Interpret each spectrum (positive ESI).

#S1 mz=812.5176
strong (>30%): 164.0093 184.0729 671.4996 810.5021
medium (5-30%): 120.9664 146.9807 [C2H5NaO4P+] 167.9806 [C4H4NNaO3P+] 185.0760 186.0751 327.2262 463.2179 [C23H37NaO6P+] 506.2680 528.2454 [C27H40NNaO6P+] 625.5187 626.5247 627.5237 649.5184 650.5184 672.5056 673.5005 749.4946 769.4819 770.4687 [C42H70NNaO8P+] 808.4918 808.5839 809.4844 809.5873 810.5942 812.5162 [C45H76NNaO8P+ precursor]
weak (<5%): 135.1153 185.9892 441.2444 487.2187 529.2509 631.4673 750.5158 [C44H74NNaO5P+]
Ion formula probably C45H76NNaO8P+. Likely class: Glycerophospholipids. Observed at 585 s.

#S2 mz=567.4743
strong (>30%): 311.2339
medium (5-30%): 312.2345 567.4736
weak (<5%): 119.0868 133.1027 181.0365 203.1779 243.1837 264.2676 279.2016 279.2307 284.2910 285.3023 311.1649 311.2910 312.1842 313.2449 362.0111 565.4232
Ion formula probably C36H64NaO3+. Another ion of the same compound would help confirm this. Observed at 585 s.

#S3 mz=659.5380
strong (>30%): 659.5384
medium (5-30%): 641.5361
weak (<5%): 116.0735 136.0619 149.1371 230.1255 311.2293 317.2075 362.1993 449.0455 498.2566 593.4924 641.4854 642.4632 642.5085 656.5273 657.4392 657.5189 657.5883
Ion formula probably C40H76KO4+. Another ion of the same compound would help confirm this. Observed at 587 s.

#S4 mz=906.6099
strong (>30%): 603.5341 [C39H71O4+] 604.5419 [C35H75NO4P+]
medium (5-30%): 121.1003 [C9H13+] 188.0892 206.0998 [C8H16NO5+] 220.0322 263.2387 304.0775 326.0664 [C17H12NO6+] 601.5237 605.5366
weak (<5%): 95.0854 [C7H11+] 111.1180 152.0723 184.0721 221.0322 247.2317 250.0518 251.0537 264.2188 265.2517 267.2679 268.0515 286.0745 290.0202 339.3008 606.5413 822.5687 823.5743 835.4800 888.6294 891.5986 903.5984 903.6553 904.5978 904.6656
[M+H]+ of C47H88NO13P; a weak lead is CCCCCC=CCC=CCCCCCCCC(=O)OC(COC(=O)CCCCCCCCCCCCCCCCC)COP(=O)(O)OCCNCC1(O)OCC(O)C(O)C1O or something close to it. Likely class: Glycerophospholipids. Observed at 587 s.
Structure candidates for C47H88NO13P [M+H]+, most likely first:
- 0.24 CCCCCC=CCC=CCCCCCCCC(=O)OC(COC(=O)CCCCCCCCCCCCCCCCC)COP(=O)(O)OCCNCC1(O)OCC(O)C(O)C1O
- 0.76 not listed

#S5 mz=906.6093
strong (>30%): 603.5359 [C39H71O4+] 604.5328
medium (5-30%): 188.0899 [C8H14NO4+] 220.0366 286.0682 304.0709 [C15H15NO4P+] 601.5089 605.5190
weak (<5%): 95.0811 97.0971 109.0995 135.1223 137.1300 149.1337 151.1534 184.0706 206.1062 245.2153 250.0378 263.2369 [C18H31O+] 267.2664 [C18H35O+] 268.0657 [C8H14NO9+] 326.0204 326.0615 337.2725 341.3113 509.1295 509.1856 602.5079 604.4130 822.5680 852.5743 902.5866 903.6613 904.6476 906.6052 [C47H89NO13P+ precursor]
[M+H]+ of C47H88NO13P; a weak lead is CCCCCC=CCC=CCCCCCCCC(=O)OC(COC(=O)CCCCCCCCCCCCCCCCC)COP(=O)(O)OCCNCC1(O)OCC(O)C(O)C1O or something close to it. Likely class: Glycerophospholipids. Observed at 592 s.
Structure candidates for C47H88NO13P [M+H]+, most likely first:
- 0.24 CCCCCC=CCC=CCCCCCCCC(=O)OC(COC(=O)CCCCCCCCCCCCCCCCC)COP(=O)(O)OCCNCC1(O)OCC(O)C(O)C1O
- 0.76 not listed

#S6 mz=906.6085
strong (>30%): 603.5310 [C39H71O4+] 604.5359
medium (5-30%): 152.0743 188.0893 [C8H14NO4+] 220.0102 220.0370 304.0760 603.3730 605.5549 822.5522 [C42H81NO12P+]
weak (<5%): 97.1031 108.0828 109.1016 122.0621 137.1333 149.1256 164.0031 175.1479 184.0614 189.0868 206.0947 250.0515 264.2436 265.2512 267.2688 [C18H35O+] 268.0539 286.0500 290.0365 326.0670 509.2132 601.4862 601.5245 604.4127 606.5449 823.5835 902.6306
[M+H]+ of C47H88NO13P; a weak lead is CCCCCC=CCC=CCCCCCCCC(=O)OC(COC(=O)CCCCCCCCCCCCCCCCC)COP(=O)(O)OCCNCC1(O)OCC(O)C(O)C1O or something close to it. Likely class: Glycerophospholipids. Observed at 594 s.
Structure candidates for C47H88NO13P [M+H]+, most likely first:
- 0.24 CCCCCC=CCC=CCCCCCCCC(=O)OC(COC(=O)CCCCCCCCCCCCCCCCC)COP(=O)(O)OCCNCC1(O)OCC(O)C(O)C1O
- 0.76 not listed

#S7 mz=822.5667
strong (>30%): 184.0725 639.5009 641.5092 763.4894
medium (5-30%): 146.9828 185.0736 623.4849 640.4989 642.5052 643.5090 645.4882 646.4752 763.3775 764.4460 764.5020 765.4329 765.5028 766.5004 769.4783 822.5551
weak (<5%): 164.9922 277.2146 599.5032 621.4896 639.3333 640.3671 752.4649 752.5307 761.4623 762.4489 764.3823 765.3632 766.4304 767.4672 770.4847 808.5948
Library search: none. No formula scored well. Neutral losses: C3H9N to 763.4894, C6H12O6 to 642.5052. Observed at 602 s.

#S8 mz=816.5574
strong (>30%): 184.0741
medium (5-30%): 146.9830 [C4H4O4P+] 645.4832 769.4753 770.4893 804.5529 805.5585 806.5660 812.5009 814.5444 816.5595 [C47H79NO8P+ precursor]
weak (<5%): 153.1383 164.0123 185.0758 186.0789 188.0089 621.4757 622.4603 623.5131 631.4391 633.4847 646.4876 649.5216 673.4957 745.4615 746.4670 746.4958 752.5297 [C46H75NO5P+] 756.4744 757.4694 758.4779 771.5027 802.5279 804.4506 807.5571 813.5187
Ion C47H79NO8P+, likely [M+H]+ of C47H78NO8P; structure open. Observed at 603 s.

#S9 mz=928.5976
strong (>30%): 290.0435 326.0609 627.5368
medium (5-30%): 188.0945 206.0206 220.0347 228.0815 308.0502 327.0569 341.3080 342.3134 603.5310 625.5213 628.5378 723.4676 [C42H69NaO6P+] 723.5084 846.5816 928.6046 [C51H88NNaO10P+ precursor]
weak (<5%): 120.9662 164.0086 184.0741 189.1672 206.1084 210.0707 272.0360 286.0678 291.0451 304.0731 328.0656 603.4690 626.5255 628.4665 629.5123 629.5517 [C41H73O4+] 723.4307 [C41H65NaO7P+] 808.5474
Ion formula probably C51H88NNaO10P+. Another ion of the same compound would help confirm this. Observed at 603 s.

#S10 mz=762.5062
strong (>30%): 184.0729
medium (5-30%): 164.0072 [C2H8NNaO4P+] 185.0764 339.2881 621.4796 [C39H66NaO4+] 623.4989 625.5158 [C39H70NaO4+]
weak (<5%): 95.0831 107.0853 111.1135 117.0741 119.0880 120.9681 124.9972 145.1039 146.9836 147.1190 171.1198 185.1320 186.0779 203.1807 239.2383 265.2476 282.2765 313.2742 330.2729 433.2310 599.4927 600.5069 622.4878 624.5072 626.5022 719.4652 720.4580 760.5378 760.5930
Ion formula probably C41H74NNaO8P+. Likely class: Glycerophospholipids. Observed at 605 s.

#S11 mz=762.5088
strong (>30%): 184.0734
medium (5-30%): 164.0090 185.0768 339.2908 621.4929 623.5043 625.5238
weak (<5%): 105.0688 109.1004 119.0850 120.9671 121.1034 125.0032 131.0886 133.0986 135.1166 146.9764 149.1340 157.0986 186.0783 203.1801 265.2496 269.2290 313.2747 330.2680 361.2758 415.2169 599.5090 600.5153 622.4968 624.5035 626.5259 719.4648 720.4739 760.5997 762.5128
Ion formula probably C41H74NNaO8P+. Likely class: Glycerophospholipids. This scan alone may not settle the call. Observed at 608 s.

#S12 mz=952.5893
strong (>30%): 290.0430 326.0610
medium (5-30%): 206.0206 228.0756 282.2804 [C18H36NO+] 291.0412 308.0534 327.0620 649.5048 649.5541 650.4955 651.5316 747.5011 790.5392 949.6394 950.5681 950.6163 952.5820 [C49H88NNaO13P+ precursor]
weak (<5%): 164.0079 [C2H8NNaO4P+] 184.0684 264.2640 272.0254 310.0641 509.2348 627.4345 627.5420 628.5607 649.4357 651.2349 748.4779 769.4873 828.5242 829.5443 830.5510 916.5668 950.5046
[M+Na]+ of C49H88NO13P; a weak lead is CCCCCC=CCC=CCC=CCC=CCCCCCC(=O)OC(COC(=O)CCCCCCCCCCCCCCC)COP(=O)(O)OCCNCC1(O)OCC(O)C(O)C1O or something close to it. Likely class: Glycerophospholipids. Observed at 611 s.

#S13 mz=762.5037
strong (>30%): 184.0731
medium (5-30%): 164.0072 [C2H8NNaO4P+] 185.0748 339.2889 [C21H39O3+] 621.4805 [C39H66NaO4+] 623.4994 625.5160 [C39H70NaO4+]
weak (<5%): 104.1093 119.0895 120.9654 123.1142 125.0047 133.0996 146.9829 159.1165 161.1325 186.0764 203.1759 239.2341 265.2473 269.2248 313.2730 314.2639 340.2902 354.2826 415.2360 599.4526 599.5012 600.5038 622.4892 624.4931 719.4570 720.4653 760.5660 762.4937 [C41H74NNaO8P+ precursor]
Ion formula probably C41H74NNaO8P+. Likely class: Glycerophospholipids. Observed at 613 s.

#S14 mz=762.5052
strong (>30%): 184.0726
medium (5-30%): 164.0092 185.0738 339.2850 621.4810 [C39H66NaO4+] 623.4991 625.5199
weak (<5%): 95.0854 105.0690 107.0858 119.0842 120.9634 121.0980 124.9977 133.1000 184.0108 185.1346 186.0764 187.0829 203.1812 265.2513 313.2722 330.2793 463.2101 599.5066 600.5114 622.4873 624.5121 719.4680 760.5933 762.5125
Ion formula probably C41H74NNaO8P+. Likely class: Glycerophospholipids. Observed at 614 s.

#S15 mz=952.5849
strong (>30%): 290.0354 326.0604
medium (5-30%): 120.9678 [C2H2O4P+] 164.0137 184.0654 206.0165 [C4H10NNaO5P+] 289.9729 308.0533 327.0351 327.0681 328.0602 629.5313 649.5275 651.5381 653.5636 747.4883 748.5032 830.5417 949.6700 950.5812 950.6967 952.5971
weak (<5%): 236.0338 246.1172 255.2093 272.0375 329.1737 627.5410 652.4905 745.4830 789.5368 948.7260
[M+Na]+ of C49H88NO13P; a weak lead is CCCCCC=CCC=CCC=CCC=CCCCCCC(=O)OC(COC(=O)CCCCCCCCCCCCCCC)COP(=O)(O)OCCNCC1(O)OCC(O)C(O)C1O or something close to it. Likely class: Glycerophospholipids. This scan alone may not settle the call. Observed at 618 s.

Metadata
Source given for the study: animalia
Instrument: maXis
Preparation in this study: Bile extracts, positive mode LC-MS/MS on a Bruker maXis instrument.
Material: bile
Method: positive mode LC-MS/MS, maXis
Project: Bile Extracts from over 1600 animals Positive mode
